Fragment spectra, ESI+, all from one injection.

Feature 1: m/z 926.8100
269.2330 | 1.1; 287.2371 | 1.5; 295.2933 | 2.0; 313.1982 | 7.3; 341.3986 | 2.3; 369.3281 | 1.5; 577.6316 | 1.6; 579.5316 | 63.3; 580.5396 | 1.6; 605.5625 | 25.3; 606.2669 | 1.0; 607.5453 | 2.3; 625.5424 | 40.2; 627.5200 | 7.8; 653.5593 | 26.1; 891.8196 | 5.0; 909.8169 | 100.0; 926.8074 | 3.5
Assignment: Ion formula probably C59H108NO6+. tR 4159 s.

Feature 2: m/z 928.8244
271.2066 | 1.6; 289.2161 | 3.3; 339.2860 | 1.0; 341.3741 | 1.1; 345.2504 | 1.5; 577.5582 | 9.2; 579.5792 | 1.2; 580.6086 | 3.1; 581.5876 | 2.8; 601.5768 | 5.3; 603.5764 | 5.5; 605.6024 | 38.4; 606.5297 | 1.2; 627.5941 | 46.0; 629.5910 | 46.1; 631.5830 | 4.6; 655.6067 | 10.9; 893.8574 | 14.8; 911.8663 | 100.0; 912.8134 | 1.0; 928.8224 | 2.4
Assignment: Ion formula probably C59H110NO6+. tR 4167 s.

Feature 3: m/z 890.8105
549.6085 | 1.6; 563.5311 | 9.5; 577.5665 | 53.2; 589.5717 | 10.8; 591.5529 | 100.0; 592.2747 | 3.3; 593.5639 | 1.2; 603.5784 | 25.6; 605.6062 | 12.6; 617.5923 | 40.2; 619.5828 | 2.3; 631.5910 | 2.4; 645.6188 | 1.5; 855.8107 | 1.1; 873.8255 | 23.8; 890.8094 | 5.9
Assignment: The ion is C56H108NO6+. This scan alone may not settle the call. tR 4168 s.

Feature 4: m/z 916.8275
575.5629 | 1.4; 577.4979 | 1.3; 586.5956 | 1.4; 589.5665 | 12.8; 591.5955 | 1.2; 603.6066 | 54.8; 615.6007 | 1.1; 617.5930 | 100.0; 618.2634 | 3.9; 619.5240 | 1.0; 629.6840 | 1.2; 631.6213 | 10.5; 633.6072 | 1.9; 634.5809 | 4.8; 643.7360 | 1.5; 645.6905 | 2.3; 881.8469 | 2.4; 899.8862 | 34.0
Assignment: Ion formula probably C58H110NO6+. tR 4170 s.

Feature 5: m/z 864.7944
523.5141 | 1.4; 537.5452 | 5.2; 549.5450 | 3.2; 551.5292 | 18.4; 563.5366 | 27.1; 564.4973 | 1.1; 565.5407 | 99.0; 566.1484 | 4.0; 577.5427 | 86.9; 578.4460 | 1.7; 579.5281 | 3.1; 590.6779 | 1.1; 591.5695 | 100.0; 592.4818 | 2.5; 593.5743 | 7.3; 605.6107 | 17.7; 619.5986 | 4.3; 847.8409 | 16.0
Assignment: Ion formula probably C54H106NO6+. Confidence 0.79. tR 4174 s.
Annotated peaks: 563.5366: C37H71O3+ | 591.5695: C39H75O3+ | 619.5986: C41H79O3+

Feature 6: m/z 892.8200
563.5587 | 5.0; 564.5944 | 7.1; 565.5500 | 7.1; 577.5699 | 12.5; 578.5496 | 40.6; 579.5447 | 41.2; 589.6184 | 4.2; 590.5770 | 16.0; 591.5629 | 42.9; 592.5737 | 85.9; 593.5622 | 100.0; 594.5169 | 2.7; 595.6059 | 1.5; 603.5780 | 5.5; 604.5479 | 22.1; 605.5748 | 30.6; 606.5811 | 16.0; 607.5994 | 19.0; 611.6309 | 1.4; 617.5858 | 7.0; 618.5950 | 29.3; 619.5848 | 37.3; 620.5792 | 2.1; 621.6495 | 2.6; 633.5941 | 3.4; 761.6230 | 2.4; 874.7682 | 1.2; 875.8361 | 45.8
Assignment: Ion formula probably C56H108NO6+. What was isolated is the M+2 isotope of that ion. tR 4175 s.

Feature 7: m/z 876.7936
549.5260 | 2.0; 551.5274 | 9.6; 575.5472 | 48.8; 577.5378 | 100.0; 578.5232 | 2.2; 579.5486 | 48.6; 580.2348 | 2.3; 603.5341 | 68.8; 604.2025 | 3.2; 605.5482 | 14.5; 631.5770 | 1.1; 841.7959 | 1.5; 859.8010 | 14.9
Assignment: The ion is C55H106NO6+. Likely class: Glycerolipids. This scan alone may not settle the call. Confidence 0.96. tR 4180 s.
Annotated peaks: 603.5341: C39H71O4+ | 605.5482: C39H73O4+

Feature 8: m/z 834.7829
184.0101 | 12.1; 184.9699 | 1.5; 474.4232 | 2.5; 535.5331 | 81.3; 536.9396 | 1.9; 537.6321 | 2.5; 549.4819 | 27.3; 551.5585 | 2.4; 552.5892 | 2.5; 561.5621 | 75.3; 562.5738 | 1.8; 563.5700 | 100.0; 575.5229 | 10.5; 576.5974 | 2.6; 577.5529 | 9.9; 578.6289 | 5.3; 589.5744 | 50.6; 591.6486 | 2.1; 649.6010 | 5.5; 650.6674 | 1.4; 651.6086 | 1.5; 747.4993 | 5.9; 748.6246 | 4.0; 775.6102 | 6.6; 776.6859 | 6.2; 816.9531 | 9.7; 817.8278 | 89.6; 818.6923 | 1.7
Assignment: Ion formula probably C53H104NO5+. This scan alone may not settle the call. tR 4182 s.

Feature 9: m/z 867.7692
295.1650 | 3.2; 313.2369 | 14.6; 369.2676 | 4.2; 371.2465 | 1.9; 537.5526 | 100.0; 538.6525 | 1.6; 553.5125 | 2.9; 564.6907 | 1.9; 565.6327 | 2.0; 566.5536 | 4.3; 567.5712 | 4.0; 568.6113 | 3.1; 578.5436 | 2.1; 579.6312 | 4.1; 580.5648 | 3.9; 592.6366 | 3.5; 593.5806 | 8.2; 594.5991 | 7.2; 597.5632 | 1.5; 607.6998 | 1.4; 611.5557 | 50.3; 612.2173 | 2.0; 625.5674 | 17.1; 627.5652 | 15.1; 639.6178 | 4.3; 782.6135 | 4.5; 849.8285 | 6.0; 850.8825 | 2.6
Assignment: Ion formula probably C57H103O5+. This scan alone may not settle the call. Much of the strong signal is not assigned to this ion. tR 4185 s.

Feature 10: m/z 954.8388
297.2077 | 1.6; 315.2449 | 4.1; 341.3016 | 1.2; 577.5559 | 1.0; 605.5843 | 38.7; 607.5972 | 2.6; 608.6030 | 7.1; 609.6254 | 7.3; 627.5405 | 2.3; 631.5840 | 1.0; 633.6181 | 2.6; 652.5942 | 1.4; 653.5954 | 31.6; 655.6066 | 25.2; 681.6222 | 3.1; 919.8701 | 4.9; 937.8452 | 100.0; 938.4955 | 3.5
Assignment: Ion formula probably C61H112NO6+. This scan alone may not settle the call. tR 4190 s.

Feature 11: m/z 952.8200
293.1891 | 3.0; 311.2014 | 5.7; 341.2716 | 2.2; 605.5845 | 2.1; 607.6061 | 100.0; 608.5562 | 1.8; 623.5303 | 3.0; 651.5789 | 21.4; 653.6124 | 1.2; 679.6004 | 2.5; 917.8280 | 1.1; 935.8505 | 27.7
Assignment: The ion is C61H110NO6+. This scan alone may not settle the call. tR 4194 s.

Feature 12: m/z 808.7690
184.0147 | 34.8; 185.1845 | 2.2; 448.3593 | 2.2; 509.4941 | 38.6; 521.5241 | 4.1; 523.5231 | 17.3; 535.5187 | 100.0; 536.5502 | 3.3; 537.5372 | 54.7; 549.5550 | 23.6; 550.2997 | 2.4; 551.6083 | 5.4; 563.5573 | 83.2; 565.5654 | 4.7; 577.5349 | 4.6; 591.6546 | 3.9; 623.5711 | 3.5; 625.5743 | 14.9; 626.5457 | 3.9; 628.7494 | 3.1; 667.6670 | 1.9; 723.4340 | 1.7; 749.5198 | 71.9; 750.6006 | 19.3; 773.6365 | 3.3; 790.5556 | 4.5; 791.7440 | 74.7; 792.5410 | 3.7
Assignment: Ion formula probably C51H102NO5+. tR 4196 s.

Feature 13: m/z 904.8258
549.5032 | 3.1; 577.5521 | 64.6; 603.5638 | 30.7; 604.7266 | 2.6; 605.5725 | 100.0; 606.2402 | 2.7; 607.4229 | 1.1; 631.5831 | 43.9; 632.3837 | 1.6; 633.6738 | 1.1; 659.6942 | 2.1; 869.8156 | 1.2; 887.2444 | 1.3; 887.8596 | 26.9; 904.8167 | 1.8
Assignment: Ion formula probably C57H110NO6+. This scan alone may not settle the call. Confidence 0.76. tR 4199 s.
Annotated peaks: 577.5521: C38H73O3+ | 603.5638: C40H75O3+ | 631.5831: C38H79O6+ | 904.8167: C57H110NO6+ precursor

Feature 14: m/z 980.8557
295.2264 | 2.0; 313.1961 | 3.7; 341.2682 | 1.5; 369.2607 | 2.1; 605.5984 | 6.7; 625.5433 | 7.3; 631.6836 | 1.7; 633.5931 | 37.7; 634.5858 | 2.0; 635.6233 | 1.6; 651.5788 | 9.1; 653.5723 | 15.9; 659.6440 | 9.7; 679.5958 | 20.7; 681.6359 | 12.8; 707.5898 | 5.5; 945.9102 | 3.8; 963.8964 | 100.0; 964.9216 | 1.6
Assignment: Ion formula probably C63H114NO6+. Much of the strong signal is not assigned to this ion. tR 4202 s.

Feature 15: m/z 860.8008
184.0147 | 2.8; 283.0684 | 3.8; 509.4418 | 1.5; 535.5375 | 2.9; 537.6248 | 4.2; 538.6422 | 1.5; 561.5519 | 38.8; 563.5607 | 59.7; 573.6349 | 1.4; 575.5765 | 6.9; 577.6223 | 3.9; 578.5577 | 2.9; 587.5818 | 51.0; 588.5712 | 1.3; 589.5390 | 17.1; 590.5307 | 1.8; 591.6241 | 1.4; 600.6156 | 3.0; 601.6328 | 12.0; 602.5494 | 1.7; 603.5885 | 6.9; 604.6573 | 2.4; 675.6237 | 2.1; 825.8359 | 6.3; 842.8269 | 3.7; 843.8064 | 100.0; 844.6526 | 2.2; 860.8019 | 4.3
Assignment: Ion formula probably C55H106NO5+. tR 4204 s.

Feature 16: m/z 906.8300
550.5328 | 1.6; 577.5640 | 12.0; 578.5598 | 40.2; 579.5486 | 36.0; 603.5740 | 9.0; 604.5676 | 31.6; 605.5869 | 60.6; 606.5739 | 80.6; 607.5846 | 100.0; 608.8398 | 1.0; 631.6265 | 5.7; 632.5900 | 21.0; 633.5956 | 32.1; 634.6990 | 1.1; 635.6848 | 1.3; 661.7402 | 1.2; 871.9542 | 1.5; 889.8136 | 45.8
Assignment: Ion formula probably C57H110NO6+. What was isolated is the M+2 isotope of that ion. tR 4205 s.

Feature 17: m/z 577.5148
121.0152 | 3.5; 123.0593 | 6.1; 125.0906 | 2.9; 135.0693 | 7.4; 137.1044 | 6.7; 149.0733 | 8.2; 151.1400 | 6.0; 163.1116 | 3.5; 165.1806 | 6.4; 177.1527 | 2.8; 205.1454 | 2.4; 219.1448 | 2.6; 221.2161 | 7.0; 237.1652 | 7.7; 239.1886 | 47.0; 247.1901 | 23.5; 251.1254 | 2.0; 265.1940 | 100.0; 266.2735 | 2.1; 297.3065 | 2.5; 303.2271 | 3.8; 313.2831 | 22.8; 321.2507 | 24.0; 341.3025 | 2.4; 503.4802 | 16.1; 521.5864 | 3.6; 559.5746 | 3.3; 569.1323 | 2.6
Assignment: Ion formula probably C37H69O4+. This scan alone may not settle the call. Confidence 0.74. tR 4208 s.
Annotated peaks: 247.1901: C13H27O4+ | 265.1940: C20H25+ | 503.4802: C34H63O2+

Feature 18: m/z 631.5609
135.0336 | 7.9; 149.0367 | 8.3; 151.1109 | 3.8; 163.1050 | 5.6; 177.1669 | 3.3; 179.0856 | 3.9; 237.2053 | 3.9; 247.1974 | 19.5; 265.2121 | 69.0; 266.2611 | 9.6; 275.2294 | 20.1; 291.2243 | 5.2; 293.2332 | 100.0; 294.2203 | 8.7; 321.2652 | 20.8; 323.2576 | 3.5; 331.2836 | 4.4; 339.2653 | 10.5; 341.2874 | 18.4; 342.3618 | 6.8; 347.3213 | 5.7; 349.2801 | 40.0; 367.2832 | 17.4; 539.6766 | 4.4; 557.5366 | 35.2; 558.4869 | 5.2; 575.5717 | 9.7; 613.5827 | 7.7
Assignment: Ion formula probably C41H75O4+. This scan alone may not settle the call. Much of the strong signal is not assigned to this ion. tR 4210 s.

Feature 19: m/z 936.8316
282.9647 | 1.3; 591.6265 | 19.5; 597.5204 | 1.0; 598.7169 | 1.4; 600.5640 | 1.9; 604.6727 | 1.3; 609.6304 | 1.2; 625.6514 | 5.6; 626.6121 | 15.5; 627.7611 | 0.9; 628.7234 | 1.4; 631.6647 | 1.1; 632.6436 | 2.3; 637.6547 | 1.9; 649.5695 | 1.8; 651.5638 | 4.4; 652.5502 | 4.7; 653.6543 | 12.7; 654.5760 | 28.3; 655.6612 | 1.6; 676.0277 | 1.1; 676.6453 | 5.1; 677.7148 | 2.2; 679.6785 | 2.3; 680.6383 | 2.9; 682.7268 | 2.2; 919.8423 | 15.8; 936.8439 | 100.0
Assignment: Ion formula probably C61H110NO5+. This scan alone may not settle the call. Confidence 0.71. tR 4214 s.
Annotated peaks: 604.6727: C42H86N+ | 609.6304: C44H81+ | 625.6514: C44H83N+• | 649.5695: C41H77O5+ | 651.5638: C44H75O3+ | 653.6543: C46H85O+ | 654.5760: C43H76NO3+ | 676.6453: C48H84O+• | 677.7148: C46H93O2+ | 680.6383: C47H84O2+•

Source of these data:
Organism: Homo sapiens
Acquired on: LTQ Orbitrap Velos
Preparation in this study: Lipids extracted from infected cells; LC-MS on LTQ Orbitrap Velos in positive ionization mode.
Dose: MOI 5
Strain: 2B4
Time: 0 h post-infection
Method: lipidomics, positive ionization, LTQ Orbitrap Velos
Material: cells
Treatment: icSARS-CoV infection
Title: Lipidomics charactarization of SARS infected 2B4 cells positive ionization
